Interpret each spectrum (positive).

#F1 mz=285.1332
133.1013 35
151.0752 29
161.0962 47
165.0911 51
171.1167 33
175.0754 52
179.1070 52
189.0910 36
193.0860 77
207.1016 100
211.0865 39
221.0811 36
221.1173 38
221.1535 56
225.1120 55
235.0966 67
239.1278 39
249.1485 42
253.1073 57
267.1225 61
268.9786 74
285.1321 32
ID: Ion C14H21O6+, likely [M+H]+ of C14H20O6; structure open. Estimated probability 0.86. Observed at 14.6 min.
Peak assignments: 133.1013 C10H13+ | 151.0752 C9H11O2+ | 161.0962 C11H13O+ | 165.0911 C10H13O2+ | 171.1167 C13H15+ | 175.0754 C11H11O2+ | 179.1070 C11H15O2+ | 189.0910 C12H13O2+ (C2H8O4 lost) | 193.0860 C11H13O3+ (C3H8O3 lost) | 207.1016 C12H15O3+ (C2H6O3 lost) | 221.0811 C12H13O4+ (C2H8O2 lost) | 221.1173 C13H17O3+ (CH2O2 + H2O lost) | 225.1120 C12H17O4+ (C2H4O2 lost) | 235.0966 C13H15O4+ (CH6O2 lost) | 239.1278 C13H19O4+ (CH2O2 lost) | 253.1073 C13H17O5+ (CH4O lost) | 267.1225 C14H19O5+ (H2O lost) | 285.1321 C14H21O6+ precursor

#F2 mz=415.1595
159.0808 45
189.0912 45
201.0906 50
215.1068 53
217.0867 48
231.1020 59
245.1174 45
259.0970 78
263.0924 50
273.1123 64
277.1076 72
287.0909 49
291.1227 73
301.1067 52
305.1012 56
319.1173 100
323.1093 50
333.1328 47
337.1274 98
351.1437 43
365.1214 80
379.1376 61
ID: Ion C19H27O10+, likely [M+H]+ of C19H26O10; structure open. Estimated probability 0.81. Observed at 13.4 min.
Peak assignments: 159.0808 C11H11O+ | 189.0912 C12H13O2+ | 201.0906 C13H13O2+ | 215.1068 C14H15O2+ | 217.0867 C13H13O3+ | 231.1020 C14H15O3+ | 245.1174 C15H17O3+ | 263.0924 C14H15O5+ | 273.1123 C16H17O4+ | 277.1076 C15H17O5+ | 287.0909 C16H15O5+ | 291.1227 C16H19O5+ | 301.1067 C17H17O5+ | 305.1012 C16H17O6+ | 319.1173 C17H19O6+ (C2H8O4 lost) | 333.1328 C18H21O6+ (CH6O4 lost) | 351.1437 C18H23O7+ (CH2O2 + H2O lost)

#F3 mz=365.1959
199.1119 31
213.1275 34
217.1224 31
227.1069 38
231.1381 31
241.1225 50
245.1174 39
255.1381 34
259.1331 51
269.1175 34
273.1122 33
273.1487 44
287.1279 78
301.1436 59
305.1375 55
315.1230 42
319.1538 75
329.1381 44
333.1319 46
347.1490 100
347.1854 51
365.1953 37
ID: Ion C20H29O6+, likely [M+H]+ of C20H28O6; structure open. Estimated probability 0.88. Observed at 14.7 min.
Peak assignments: 199.1119 C14H15O+ | 213.1275 C15H17O+ | 217.1224 C14H17O2+ | 231.1381 C15H19O2+ | 245.1174 C15H17O3+ | 255.1381 C17H19O2+ | 259.1331 C16H19O3+ | 269.1175 C17H17O3+ (C3H12O3 lost) | 273.1487 C17H21O3+ (C3H8O3 lost) | 287.1279 C17H19O4+ (C3H10O2 lost) | 301.1436 C18H21O4+ (C2H8O2 lost) | 319.1538 C18H23O5+ (C2H6O lost) | 347.1854 C20H27O5+ (H2O lost) | 365.1953 C20H29O6+ precursor

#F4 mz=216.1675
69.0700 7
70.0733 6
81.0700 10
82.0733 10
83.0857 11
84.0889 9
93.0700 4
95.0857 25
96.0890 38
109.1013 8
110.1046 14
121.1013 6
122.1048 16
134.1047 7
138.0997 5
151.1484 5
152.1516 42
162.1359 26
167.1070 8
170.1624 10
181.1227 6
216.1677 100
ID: Composition C12H23O3+; not identified further. The selected precursor is its M+1 isotope peak. Observed at 16.8 min.

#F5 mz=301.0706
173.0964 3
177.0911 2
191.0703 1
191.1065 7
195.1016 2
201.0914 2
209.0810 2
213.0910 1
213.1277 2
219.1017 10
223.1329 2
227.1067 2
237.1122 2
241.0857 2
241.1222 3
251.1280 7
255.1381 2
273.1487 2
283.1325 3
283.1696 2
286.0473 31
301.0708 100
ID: Ion formula probably C16H13O6+. Estimated probability 0.89. Observed at 15.7 min.
Peak assignments: 201.0914 C13H13O2+ (C3O4 lost) | 213.0910 C14H13O2+ (C2O4 lost) | 286.0473 C15H10O6+• | 301.0708 C16H13O6+ precursor

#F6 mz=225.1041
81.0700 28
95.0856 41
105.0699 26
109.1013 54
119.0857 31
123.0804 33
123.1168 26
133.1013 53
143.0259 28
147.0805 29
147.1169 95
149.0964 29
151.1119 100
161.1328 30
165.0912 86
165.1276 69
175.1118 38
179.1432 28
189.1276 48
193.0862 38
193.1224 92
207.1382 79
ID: Tentative formulas, best first: C12H18O2P+ (score 0.77, explains 80%). By mass alone: 165.1276 C11H17O+, 161.1328 C12H17+, 151.1119 C10H15O+, 149.0964 C10H13O+, 147.1169 C11H15+, 133.1013 C10H13+, 123.1168 C9H15+, 123.0804 C8H11O+, 119.0857 C9H11+, 109.1013 C8H13+, 105.0699 C8H9+, 95.0856 C7H11+, 81.0700 C6H9+. Observed at 17.0 min.

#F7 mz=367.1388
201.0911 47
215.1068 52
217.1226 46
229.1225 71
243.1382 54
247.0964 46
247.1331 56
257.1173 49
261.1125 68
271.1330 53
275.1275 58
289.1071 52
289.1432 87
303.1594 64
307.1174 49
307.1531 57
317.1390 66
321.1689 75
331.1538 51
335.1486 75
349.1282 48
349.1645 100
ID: Ion formula probably C18H23O8+. Estimated probability 0.88. Observed at 15.6 min.
Peak assignments: 201.0911 C13H13O2+ | 215.1068 C14H15O2+ | 217.1226 C14H17O2+ | 229.1225 C15H17O2+ | 243.1382 C16H19O2+ | 247.0964 C14H15O4+ | 247.1331 C15H19O3+ | 257.1173 C16H17O3+ | 261.1125 C15H17O4+ | 271.1330 C17H19O3+ (CH4O5 lost) | 275.1275 C16H19O4+ (C2H4O4 lost) | 289.1071 C16H17O5+ (C2H6O3 lost) | 289.1432 C17H21O4+ (CH2O4 lost) | 307.1174 C16H19O6+ (C2H4O2 lost) | 349.1282 C18H21O7+ (H2O lost)

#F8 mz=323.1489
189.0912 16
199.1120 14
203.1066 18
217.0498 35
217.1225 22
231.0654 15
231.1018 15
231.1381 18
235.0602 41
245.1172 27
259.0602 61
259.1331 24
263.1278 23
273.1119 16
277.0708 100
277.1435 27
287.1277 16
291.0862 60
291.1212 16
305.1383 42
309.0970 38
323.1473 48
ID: Ion C17H23O6+, likely [M+H]+ of C17H22O6; structure open. Estimated probability 0.86. Observed at 14.5 min.
Peak assignments: 189.0912 C12H13O2+ | 199.1120 C14H15O+ | 203.1066 C13H15O2+ | 217.1225 C14H17O2+ | 231.1018 C14H15O3+ (C3H8O3 lost) | 231.1381 C15H19O2+ (C2H4O4 lost) | 235.0602 C12H11O5+ (C5H12O lost) | 245.1172 C15H17O3+ (C2H6O3 lost) | 259.1331 C16H19O3+ (CH2O2 + H2O lost) | 263.1278 C15H19O4+ (C2H4O2 lost) | 273.1119 C16H17O4+ (CH6O2 lost) | 277.1435 C16H21O4+ (CH2O2 lost) | 287.1277 C17H19O4+ (2 H2O lost) | 305.1383 C17H21O5+ (H2O lost) | 323.1473 C17H23O6+ precursor

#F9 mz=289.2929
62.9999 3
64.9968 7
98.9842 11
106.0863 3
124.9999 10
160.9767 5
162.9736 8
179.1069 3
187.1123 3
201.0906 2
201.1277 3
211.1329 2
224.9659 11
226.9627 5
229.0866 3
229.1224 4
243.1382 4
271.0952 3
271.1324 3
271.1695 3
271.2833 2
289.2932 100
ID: Precursor loses H2O to 271.2833. Observed at 15.9 min.

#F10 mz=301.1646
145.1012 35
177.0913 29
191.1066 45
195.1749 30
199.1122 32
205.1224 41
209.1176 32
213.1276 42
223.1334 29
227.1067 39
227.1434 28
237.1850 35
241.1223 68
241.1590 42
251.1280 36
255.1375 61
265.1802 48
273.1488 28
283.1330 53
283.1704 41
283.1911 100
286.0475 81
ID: Probably not a sample metabolite as such: calcium adduct ion, CaC10H28N3O3Na+. Estimated probability 0.51. Observed at 17.0 min.

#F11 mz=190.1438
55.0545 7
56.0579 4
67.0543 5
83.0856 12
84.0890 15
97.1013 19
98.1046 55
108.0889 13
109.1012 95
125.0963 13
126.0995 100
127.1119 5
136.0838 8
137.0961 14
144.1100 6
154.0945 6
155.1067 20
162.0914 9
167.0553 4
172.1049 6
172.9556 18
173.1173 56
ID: Ion C9H20NO3+, likely [M+NH4]+ of C9H16O3; structure open. Estimated probability 0.99. Observed at 13.1 min.
Peak assignments: 55.0545 C4H7+ | 67.0543 C5H7+ | 83.0856 C6H11+ | 97.1013 C7H13+ (C2H7NO3 lost) | 109.1012 C8H13+ (CH7NO3 lost) | 125.0963 C8H13O+ (CH7NO2 lost) | 127.1119 C8H15O+ (CH5NO2 lost) | 137.0961 C9H13O+ (2 H2O + NH3 lost) | 155.1067 C9H15O2+ (H2O + NH3 lost) | 173.1173 C9H17O3+ (NH3 lost)

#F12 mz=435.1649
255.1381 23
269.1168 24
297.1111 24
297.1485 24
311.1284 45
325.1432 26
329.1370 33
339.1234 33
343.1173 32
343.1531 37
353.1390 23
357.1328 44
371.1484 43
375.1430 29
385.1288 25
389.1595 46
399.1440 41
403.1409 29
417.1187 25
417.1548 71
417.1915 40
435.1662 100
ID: Ion C22H27O9+, likely [M+H]+ of C22H26O9; structure open. Class: Prenol lipids. Estimated probability 0.86. Observed at 13.8 min.
Peak assignments: 255.1381 C17H19O2+ | 269.1168 C17H17O3+ | 297.1485 C19H21O3+ | 311.1284 C19H19O4+ | 325.1432 C20H21O4+ | 339.1234 C20H19O5+ (C2H8O4 lost) | 343.1173 C19H19O6+ (C3H8O3 lost) | 353.1390 C21H21O5+ (CH6O4 lost) | 357.1328 C20H21O6+ (C2H6O3 lost) | 371.1484 C21H23O6+ (CH2O2 + H2O lost) | 385.1288 C21H21O7+ (CH6O2 lost) | 389.1595 C21H25O7+ (CH2O2 lost) | 399.1440 C22H23O7+ (2 H2O lost) | 417.1548 C22H25O8+ (H2O lost) | 435.1662 C22H27O9+ precursor

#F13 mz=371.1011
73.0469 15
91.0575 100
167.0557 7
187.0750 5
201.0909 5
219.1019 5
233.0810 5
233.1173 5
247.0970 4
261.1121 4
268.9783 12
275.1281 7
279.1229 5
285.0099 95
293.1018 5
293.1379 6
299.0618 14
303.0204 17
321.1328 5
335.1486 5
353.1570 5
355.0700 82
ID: Tentatively COC(=O)CCN1CCN(c2cccc(SC(F)(F)F)c2)CC1 or a related isomer (C15H19F3N2O2S, [M+Na]+). Estimated probability 0.53. Observed at 14.1 min.
Peak assignments: 91.0575 C4H11S+ | 187.0750 C12H11O2+ | 201.0909 C13H13O2+ | 219.1019 C11H17F2S+ | 233.1173 C12H19F2S+ | 261.1121 C13H19F2OS+ | 355.0700 C14H15F3N2NaO2S+ (CH4 lost)

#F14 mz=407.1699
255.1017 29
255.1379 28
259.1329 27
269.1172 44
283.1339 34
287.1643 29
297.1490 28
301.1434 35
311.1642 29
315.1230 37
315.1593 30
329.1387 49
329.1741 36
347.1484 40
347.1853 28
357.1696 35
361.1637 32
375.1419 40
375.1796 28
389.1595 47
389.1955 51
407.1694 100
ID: Ion C21H27O8+, likely [M+H]+ of C21H26O8; structure open. Estimated probability 0.84. Observed at 16.8 min.
Peak assignments: 255.1017 C16H15O3+ | 255.1379 C17H19O2+ | 259.1329 C16H19O3+ | 269.1172 C17H17O3+ | 283.1339 C18H19O3+ | 287.1643 C18H23O3+ | 297.1490 C19H21O3+ | 301.1434 C18H21O4+ | 311.1642 C20H23O3+ (CH4O5 lost) | 315.1230 C18H19O5+ (C3H8O3 lost) | 315.1593 C19H23O4+ (C2H4O4 lost) | 329.1387 C19H21O5+ (C2H6O3 lost) | 329.1741 C20H25O4+ (CH2O4 lost) | 347.1484 C19H23O6+ (C2H4O2 lost) | 389.1595 C21H25O7+ (H2O lost) | 407.1694 C21H27O8+ precursor

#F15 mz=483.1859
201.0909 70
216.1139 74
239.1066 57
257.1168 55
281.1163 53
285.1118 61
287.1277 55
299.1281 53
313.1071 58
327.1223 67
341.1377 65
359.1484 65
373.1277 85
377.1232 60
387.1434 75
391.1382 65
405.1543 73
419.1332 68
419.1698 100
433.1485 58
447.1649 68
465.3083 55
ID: Ion C23H31O11+, likely [M+H]+ of C23H30O11; structure open. Estimated probability 0.84. Observed at 14.2 min.
Peak assignments: 201.0909 C13H13O2+ | 216.1139 C14H16O2+• | 239.1066 C16H15O2+ | 257.1168 C16H17O3+ | 285.1118 C17H17O4+ | 287.1277 C17H19O4+ | 299.1281 C18H19O4+ | 341.1377 C20H21O5+ | 359.1484 C20H23O6+ | 373.1277 C20H21O7+ | 377.1232 C19H21O8+ | 387.1434 C21H23O7+ (C2H8O4 lost) | 391.1382 C20H23O8+ (C3H8O3 lost) | 405.1543 C21H25O8+ (C2H6O3 lost) | 419.1332 C21H23O9+ (C2H8O2 lost) | 419.1698 C22H27O8+ (CH2O2 + H2O lost) | 433.1485 C22H25O9+ (CH6O2 lost) | 447.1649 C23H27O9+ (2 H2O lost)

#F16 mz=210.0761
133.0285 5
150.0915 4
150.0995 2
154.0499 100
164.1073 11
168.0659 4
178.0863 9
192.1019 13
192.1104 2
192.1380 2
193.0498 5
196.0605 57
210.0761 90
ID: Ion C10H12NO4+, likely [M+H]+ of C10H11NO4; structure open. Estimated probability 0.75. Observed at 13.7 min.
Peak assignments: 133.0285 C8H5O2+ (C2H7NO2 lost) | 154.0499 C7H8NO3+ (C3H4O lost) | 193.0498 C10H9O4+ (NH3 lost) | 196.0605 C9H10NO4+ (CH2 lost) | 210.0761 C10H12NO4+ precursor

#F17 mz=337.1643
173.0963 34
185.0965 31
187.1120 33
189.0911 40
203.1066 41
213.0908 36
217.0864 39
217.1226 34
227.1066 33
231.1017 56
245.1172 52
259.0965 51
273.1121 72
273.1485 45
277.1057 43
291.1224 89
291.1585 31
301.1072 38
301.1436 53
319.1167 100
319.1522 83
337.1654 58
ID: Ion C18H25O6+, likely [M+H]+ of C18H24O6; structure open. Estimated probability 0.88. Observed at 12.7 min.
Peak assignments: 173.0963 C12H13O+ | 185.0965 C13H13O+ | 187.1120 C13H15O+ | 189.0911 C12H13O2+ | 203.1066 C13H15O2+ | 217.0864 C13H13O3+ | 217.1226 C14H17O2+ | 227.1066 C15H15O2+ | 231.1017 C14H15O3+ | 245.1172 C15H17O3+ (C3H8O3 lost) | 259.0965 C15H15O4+ (C3H10O2 lost) | 273.1121 C16H17O4+ (C2H8O2 lost) | 273.1485 C17H21O3+ (CH2O2 + H2O lost) | 291.1224 C16H19O5+ (C2H6O lost) | 291.1585 C17H23O4+ (CH2O2 lost) | 301.1436 C18H21O4+ (2 H2O lost) | 337.1654 C18H25O6+ precursor

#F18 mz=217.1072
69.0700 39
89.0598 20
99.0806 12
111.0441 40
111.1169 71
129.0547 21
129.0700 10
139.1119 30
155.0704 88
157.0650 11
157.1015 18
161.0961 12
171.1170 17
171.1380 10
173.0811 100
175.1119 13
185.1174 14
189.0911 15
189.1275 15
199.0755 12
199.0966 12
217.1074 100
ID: Tentative formulas, best first: C10H17O5+ (score 0.86, explains 66%). The first would be C10H16O5 as [M+H]+. Under C10H17O5+: main product ions: 199.0966 C10H15O4+, 173.0811 C8H13O4+, 155.0704 C8H11O3+, 139.1119 C9H15O+, 129.0547 C6H9O3+, 111.1169 C8H15+, 111.0441 C6H7O2+, 99.0806 C6H11O+, 89.0598 C4H9O2+, 69.0700 C5H9+. Precursor loses H2O to 199.0966. Observed at 16.2 min.

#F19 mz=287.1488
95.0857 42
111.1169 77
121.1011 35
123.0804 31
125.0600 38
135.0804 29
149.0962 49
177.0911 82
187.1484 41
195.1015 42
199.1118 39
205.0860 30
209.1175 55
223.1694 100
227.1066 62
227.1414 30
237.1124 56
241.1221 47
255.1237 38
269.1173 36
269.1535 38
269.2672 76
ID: Ion C14H23O6+, likely [M+H]+ of C14H22O6; structure open. Estimated probability 0.82. Observed at 15.7 min.
Peak assignments: 95.0857 C7H11+ | 111.1169 C8H15+ | 121.1011 C9H13+ | 123.0804 C8H11O+ | 125.0600 C7H9O2+ | 135.0804 C9H11O+ | 149.0962 C10H13O+ | 177.0911 C11H13O2+ | 195.1015 C11H15O3+ (C3H8O3 lost) | 205.0860 C12H13O3+ (C2H10O3 lost) | 209.1175 C12H17O3+ (C2H6O3 lost) | 237.1124 C13H17O4+ (CH6O2 lost) | 255.1237 C13H19O5+ (CH4O lost)

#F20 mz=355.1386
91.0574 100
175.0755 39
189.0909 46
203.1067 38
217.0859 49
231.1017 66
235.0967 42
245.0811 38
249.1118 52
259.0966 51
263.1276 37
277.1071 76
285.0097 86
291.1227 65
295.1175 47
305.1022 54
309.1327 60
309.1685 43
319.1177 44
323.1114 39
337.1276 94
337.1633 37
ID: Ion C17H23O8+, likely [M+H]+ of C17H22O8; structure open. Estimated probability 0.97. Observed at 13.6 min.
Peak assignments: 175.0755 C11H11O2+ | 189.0909 C12H13O2+ | 203.1067 C13H15O2+ | 217.0859 C13H13O3+ | 231.1017 C14H15O3+ | 235.0967 C13H15O4+ | 245.0811 C14H13O4+ | 249.1118 C14H17O4+ | 259.0966 C15H15O4+ (C2H8O4 lost) | 263.1276 C15H19O4+ (C2H4O4 lost) | 277.1071 C15H17O5+ (C2H6O3 lost) | 291.1227 C16H19O5+ (CH2O2 + H2O lost) | 295.1175 C15H19O6+ (C2H4O2 lost) | 305.1022 C16H17O6+ (CH6O2 lost) | 309.1327 C16H21O6+ (CH2O2 lost) | 319.1177 C17H19O6+ (2 H2O lost) | 337.1276 C17H21O7+ (H2O lost)

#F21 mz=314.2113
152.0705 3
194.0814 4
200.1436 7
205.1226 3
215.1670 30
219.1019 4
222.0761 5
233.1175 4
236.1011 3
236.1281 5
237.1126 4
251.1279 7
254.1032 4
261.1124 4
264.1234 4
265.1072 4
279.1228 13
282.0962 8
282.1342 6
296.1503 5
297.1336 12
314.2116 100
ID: By mass alone: 152.0705 C8H10NO2+. Observed at 13.0 min.

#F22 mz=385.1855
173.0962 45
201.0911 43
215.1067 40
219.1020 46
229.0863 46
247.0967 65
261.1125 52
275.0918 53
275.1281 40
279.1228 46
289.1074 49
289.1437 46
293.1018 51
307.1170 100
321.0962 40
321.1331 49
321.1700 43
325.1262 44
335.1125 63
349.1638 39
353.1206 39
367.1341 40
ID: Ion C19H29O8+, likely [M+H]+ of C19H28O8; structure open. Estimated probability 0.81. Observed at 14.4 min.
Peak assignments: 173.0962 C12H13O+ | 201.0911 C13H13O2+ | 219.1020 C13H15O3+ | 275.1281 C16H19O4+ | 279.1228 C15H19O5+ | 289.1074 C16H17O5+ (C3H12O3 lost) | 289.1437 C17H21O4+ (C2H8O4 lost) | 307.1170 C16H19O6+ (C3H10O2 lost) | 321.1331 C17H21O6+ (C2H8O2 lost) | 321.1700 C18H25O5+ (CH2O2 + H2O lost) | 349.1638 C19H25O6+ (2 H2O lost)

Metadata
Listed for the study as a whole: Synechococcus, environmental samples
Acquired on: Q Exactive HF
Preparation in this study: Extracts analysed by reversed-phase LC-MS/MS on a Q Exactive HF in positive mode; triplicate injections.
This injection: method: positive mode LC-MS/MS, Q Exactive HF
Data set: DOM Interlab-LCMS 2021 - Lab24
MassIVE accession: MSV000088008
